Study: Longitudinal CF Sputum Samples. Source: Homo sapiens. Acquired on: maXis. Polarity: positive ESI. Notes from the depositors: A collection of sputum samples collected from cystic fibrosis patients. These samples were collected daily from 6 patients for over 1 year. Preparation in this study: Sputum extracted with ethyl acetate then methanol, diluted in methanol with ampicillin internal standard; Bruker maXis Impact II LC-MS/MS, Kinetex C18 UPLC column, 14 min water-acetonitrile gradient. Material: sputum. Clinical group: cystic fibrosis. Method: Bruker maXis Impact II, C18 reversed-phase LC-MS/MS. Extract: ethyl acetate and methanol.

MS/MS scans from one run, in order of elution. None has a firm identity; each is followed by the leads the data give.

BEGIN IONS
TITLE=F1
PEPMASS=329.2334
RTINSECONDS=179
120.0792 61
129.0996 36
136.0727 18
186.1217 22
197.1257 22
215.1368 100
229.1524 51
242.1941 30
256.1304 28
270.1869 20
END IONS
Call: Fragments with one fitting formula: 120.0792 C8H10N+.

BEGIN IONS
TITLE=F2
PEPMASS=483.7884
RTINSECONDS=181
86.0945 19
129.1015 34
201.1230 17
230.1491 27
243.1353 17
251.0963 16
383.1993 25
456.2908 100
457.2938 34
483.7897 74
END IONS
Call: Fragments with one fitting formula: 129.1015 C6H13N2O+.

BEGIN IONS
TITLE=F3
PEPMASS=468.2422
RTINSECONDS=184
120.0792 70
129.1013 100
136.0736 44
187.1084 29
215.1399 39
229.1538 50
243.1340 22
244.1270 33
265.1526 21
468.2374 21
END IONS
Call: Fragments with one fitting formula: 129.1013 C6H13N2O+.

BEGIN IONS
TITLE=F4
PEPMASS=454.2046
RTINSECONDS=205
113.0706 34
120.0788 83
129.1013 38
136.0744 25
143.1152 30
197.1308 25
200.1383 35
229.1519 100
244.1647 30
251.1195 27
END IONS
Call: Fragments with one fitting formula: 136.0744 C8H10NO+, 129.1013 C6H13N2O+.

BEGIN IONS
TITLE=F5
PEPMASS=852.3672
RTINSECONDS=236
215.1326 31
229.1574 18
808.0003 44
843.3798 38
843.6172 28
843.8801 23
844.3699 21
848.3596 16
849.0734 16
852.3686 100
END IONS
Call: Unknown.

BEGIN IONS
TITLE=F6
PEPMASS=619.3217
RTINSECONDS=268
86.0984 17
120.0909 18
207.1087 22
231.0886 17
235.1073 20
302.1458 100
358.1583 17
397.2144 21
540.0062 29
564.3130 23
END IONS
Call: Unassigned.

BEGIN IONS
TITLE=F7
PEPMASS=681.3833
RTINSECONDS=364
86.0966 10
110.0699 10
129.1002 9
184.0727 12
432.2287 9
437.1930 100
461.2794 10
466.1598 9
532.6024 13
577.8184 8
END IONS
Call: Fragments with one fitting formula: 110.0699 C5H8N3+.

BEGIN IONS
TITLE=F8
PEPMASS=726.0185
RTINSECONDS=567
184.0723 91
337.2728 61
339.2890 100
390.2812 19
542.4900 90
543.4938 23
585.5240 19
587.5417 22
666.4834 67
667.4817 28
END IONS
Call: Unassigned.

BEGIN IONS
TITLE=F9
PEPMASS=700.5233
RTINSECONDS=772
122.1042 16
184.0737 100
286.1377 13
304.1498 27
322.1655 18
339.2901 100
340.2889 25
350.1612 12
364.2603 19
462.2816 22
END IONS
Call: Tentative composition C39H75NO7P+. This scan alone may not settle the call. (p = 0.88).
Assigned peaks: m/z 304.1498 C10H27NO7P+ | m/z 322.1655 C18H27O3P+• | m/z 339.2901 C24H37N+• | m/z 350.1612 C19H27O4P+• | m/z 364.2603 C25H34NO+
